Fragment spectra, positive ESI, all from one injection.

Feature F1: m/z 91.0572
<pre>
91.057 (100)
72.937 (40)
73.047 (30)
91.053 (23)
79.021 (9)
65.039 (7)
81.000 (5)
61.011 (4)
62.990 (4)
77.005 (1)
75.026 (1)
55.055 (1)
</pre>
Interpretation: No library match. Formula: undetermined. Precursor loses H2O to 73.047. tR 121 s.

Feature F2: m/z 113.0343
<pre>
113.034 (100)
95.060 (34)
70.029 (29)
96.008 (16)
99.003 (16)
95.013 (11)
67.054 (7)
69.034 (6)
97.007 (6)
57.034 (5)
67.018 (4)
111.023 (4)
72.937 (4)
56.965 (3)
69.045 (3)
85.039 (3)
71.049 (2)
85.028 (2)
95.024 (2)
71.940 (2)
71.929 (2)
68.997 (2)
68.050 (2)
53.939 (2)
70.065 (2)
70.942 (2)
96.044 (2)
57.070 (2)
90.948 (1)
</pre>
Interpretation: C4H5N2O2+; most likely C4H4N2O2 as [M+H]+. No structure assigned. tR 124 s.

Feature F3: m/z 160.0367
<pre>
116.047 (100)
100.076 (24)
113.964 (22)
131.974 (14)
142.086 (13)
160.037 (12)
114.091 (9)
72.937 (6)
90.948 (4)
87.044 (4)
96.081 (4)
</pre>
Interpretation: C7H7NNaO2+; most likely C7H7NO2 as [M+Na]+. No structure assigned. Confidence 0.86. tR 125 s.

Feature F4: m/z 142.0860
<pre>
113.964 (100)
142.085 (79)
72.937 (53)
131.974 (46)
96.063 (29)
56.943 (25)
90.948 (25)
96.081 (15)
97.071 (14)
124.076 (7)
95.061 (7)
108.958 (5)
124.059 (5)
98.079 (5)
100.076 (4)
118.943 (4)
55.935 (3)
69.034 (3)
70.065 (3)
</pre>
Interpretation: Best ion formula, uncertain: C7H12NO2+. tR 119 s.

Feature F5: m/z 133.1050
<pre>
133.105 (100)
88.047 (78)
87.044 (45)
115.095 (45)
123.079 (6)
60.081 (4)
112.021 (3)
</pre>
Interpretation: Ion formula C6H14NO2+; adduct and structure open. What was isolated is the M+1 isotope of that ion. tR 117 s.

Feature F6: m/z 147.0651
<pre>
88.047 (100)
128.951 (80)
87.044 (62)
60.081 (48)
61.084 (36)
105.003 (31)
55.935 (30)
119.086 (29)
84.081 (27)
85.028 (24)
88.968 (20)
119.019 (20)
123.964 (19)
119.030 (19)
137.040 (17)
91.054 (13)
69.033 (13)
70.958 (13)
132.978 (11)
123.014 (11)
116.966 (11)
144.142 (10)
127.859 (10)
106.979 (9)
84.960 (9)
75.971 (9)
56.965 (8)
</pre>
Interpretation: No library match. Formula: undetermined. Precursor loses C2H4O2 to 87.044. Low-mass fragments fit 87.044 C4H7O2+, 85.028 C4H5O2+, 84.081 C5H10N+, 69.033 C4H5O+. tR 124 s.

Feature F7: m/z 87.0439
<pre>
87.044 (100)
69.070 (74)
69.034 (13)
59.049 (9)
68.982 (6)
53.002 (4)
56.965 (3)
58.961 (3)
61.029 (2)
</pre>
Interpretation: Ion formula C4H7O2+; adduct and structure open. This scan alone may not settle the call. tR 119 s.

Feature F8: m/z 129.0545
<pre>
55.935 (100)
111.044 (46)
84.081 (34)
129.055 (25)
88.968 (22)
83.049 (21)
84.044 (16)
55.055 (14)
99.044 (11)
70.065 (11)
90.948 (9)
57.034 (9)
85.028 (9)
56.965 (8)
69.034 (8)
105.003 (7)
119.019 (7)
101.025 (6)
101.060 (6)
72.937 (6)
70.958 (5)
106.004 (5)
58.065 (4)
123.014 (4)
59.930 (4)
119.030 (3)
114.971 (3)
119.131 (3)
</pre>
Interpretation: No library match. Formula: undetermined. Precursor loses H2O to 111.044, CH2O to 99.044, CH2O2 to 83.049, C2H2O3 to 55.055. Low-mass fragments fit 111.044 C6H7O2+, 99.044 C5H7O2+, 85.028 C4H5O2+, 84.044 C4H6NO+, 83.049 C5H7O+, 69.034 C4H5O+, 57.034 C3H5O+, 55.055 C4H7+. tR 123 s.

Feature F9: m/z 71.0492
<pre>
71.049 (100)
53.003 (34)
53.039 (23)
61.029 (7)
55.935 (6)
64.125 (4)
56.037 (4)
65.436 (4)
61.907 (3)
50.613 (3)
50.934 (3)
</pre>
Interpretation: Best ion formula, uncertain: C4H7O+. tR 125 s.

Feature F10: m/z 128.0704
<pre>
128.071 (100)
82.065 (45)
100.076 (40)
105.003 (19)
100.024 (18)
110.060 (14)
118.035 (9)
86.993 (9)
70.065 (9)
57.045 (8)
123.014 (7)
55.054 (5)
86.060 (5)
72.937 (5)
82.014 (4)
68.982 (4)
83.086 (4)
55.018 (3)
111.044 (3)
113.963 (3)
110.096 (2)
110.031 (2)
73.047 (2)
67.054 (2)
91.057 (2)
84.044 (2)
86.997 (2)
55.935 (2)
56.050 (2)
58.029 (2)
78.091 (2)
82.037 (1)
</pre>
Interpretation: Best ion formula, uncertain: C6H10NO2+. Confidence 0.72. tR 122 s.

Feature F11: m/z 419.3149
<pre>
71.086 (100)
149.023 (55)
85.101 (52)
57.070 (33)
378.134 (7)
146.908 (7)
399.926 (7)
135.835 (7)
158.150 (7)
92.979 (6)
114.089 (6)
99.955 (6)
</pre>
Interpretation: C26H43O4+; most likely C26H42O4 as [M+H]+. No structure assigned. Class: Benzene and substituted derivatives. Confidence 0.95. tR 123 s.
Structure candidates for C26H42O4 [M+H]+, most likely first: Diisononyl phthalate, CC(C)CCCCCCOC(=O)c1ccccc1C(=O)OCCCCCCC(C)C 0.30 | Bis(3,5,5-trimethylhexyl) phthalate, CC(CCOC(=O)c1ccccc1C(=O)OCCC(C)CC(C)(C)C)CC(C)(C)C 0.05 | bis(2,4-dimethylheptyl) benzene-1,2-dicarboxylate, CCCC(C)CC(C)COC(=O)c1ccccc1C(=O)OCC(C)CC(C)CCC 0.03 | none of these 0.62

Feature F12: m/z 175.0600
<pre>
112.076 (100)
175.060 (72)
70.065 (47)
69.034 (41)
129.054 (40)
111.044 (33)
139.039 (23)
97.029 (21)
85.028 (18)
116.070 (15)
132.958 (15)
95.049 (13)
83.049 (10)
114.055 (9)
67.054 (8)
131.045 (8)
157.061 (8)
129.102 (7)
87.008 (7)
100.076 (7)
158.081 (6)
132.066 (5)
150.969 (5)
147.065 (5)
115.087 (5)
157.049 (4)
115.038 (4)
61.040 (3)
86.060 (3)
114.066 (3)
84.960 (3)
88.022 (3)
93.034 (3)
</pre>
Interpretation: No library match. Formula: undetermined. Precursor loses 2 H2O to 139.039, CH2O2 to 129.054, CH2O2 + H2O to 111.044. Low-mass fragments fit 129.054 C6H9O3+, 112.076 C6H10NO+, 111.044 C6H7O2+, 97.029 C5H5O2+, 95.049 C6H7O+, 85.028 C4H5O2+, 70.065 C4H8N+, 69.034 C4H5O+. tR 122 s.

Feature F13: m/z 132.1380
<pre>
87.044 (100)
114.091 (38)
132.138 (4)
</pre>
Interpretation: Ion formula C7H18NO+; adduct and structure open. This scan alone may not settle the call. Some main peaks are unassigned, so the spectrum may be mixed. tR 121 s.

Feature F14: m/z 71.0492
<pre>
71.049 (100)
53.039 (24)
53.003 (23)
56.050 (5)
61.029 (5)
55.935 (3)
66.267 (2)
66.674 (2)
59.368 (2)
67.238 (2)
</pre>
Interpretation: Best ion formula, uncertain: C4H7O+. tR 118 s.

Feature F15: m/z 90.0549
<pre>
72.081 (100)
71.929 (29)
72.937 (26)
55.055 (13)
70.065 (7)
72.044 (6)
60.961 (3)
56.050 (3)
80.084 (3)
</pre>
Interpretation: Ion formula C3H8NO2+; adduct and structure open. Some main peaks are unassigned, so the spectrum may be mixed. tR 124 s.

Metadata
Source: Homo sapiens
This injection: extract: lyophilized; method: LC-MS/MS positive, data-dependent MS2 setting IE1; treatment: omnivore diet; material: stool
Data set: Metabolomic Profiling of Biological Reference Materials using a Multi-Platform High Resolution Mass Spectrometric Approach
Tags: Metabolomics, Biofluid
